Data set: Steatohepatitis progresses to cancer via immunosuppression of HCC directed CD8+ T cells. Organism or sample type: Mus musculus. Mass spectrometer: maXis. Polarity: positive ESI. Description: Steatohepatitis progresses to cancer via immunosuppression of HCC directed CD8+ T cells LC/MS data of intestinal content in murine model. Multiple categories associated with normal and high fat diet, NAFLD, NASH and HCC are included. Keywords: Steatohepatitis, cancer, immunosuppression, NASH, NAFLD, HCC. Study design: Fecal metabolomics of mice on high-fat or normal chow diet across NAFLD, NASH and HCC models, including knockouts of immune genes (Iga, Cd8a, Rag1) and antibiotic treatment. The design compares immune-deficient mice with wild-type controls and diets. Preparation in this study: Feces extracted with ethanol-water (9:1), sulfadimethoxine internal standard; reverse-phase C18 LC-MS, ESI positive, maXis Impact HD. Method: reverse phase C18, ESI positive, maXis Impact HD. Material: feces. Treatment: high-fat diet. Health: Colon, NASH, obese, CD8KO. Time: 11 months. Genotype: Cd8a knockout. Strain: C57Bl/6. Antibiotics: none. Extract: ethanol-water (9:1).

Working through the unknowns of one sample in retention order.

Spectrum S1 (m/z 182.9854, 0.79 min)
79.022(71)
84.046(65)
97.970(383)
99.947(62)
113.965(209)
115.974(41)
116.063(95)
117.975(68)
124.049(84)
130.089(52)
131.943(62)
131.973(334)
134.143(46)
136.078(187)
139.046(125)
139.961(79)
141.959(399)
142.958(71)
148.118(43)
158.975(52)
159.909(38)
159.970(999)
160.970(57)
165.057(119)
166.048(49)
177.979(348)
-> Likely inorganic or metal-containing ion.

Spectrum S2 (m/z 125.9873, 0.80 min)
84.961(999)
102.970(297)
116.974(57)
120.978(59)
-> Reads as calcium adduct ion (CaC3H4NO2+).

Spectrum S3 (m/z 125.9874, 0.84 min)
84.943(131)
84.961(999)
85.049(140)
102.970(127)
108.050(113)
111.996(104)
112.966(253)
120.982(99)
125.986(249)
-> Tentative composition C3H6Cl2N+. A better scan would help confirm this.
Peaks: 125.986 precursor; 84.961 CH3Cl2+ loss of C2H3N

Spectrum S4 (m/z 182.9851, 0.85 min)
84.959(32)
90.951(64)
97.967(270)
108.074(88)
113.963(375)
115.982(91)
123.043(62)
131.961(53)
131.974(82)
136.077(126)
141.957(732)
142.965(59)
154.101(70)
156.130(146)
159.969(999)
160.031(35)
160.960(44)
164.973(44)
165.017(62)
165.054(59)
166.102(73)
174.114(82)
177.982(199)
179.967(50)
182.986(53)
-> Likely inorganic or metal-containing ion.

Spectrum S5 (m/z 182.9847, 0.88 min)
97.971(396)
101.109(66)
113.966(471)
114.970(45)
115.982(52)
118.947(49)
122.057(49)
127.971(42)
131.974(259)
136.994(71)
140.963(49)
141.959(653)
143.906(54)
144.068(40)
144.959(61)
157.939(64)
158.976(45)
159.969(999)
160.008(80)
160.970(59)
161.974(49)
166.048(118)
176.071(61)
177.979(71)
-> Likely inorganic or metal-containing ion.

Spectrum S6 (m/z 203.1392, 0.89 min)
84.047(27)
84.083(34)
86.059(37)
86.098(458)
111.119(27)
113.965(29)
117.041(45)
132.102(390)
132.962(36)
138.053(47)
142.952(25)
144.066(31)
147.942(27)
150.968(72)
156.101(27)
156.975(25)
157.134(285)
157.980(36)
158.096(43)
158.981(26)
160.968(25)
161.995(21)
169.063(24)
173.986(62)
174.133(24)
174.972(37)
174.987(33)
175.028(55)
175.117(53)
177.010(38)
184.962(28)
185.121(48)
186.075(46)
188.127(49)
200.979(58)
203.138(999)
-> C9H19N2O3+; most likely C9H18N2O3 as [M+H]+. No structure assigned.

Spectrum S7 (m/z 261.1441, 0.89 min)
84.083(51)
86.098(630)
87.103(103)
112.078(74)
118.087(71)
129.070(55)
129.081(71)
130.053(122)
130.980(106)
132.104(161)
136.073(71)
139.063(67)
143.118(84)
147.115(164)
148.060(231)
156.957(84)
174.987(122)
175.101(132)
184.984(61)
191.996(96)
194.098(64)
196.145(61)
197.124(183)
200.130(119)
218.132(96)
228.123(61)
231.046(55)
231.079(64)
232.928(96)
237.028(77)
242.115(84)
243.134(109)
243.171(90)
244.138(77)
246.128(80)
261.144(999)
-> The ion is C11H21N2O5+. A better scan would help confirm this.

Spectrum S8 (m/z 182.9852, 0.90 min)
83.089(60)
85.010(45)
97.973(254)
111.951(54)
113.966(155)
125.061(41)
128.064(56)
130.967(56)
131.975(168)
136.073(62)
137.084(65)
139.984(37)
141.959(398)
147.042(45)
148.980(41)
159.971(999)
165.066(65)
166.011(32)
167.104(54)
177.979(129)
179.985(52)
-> Likely inorganic or metal-containing ion.
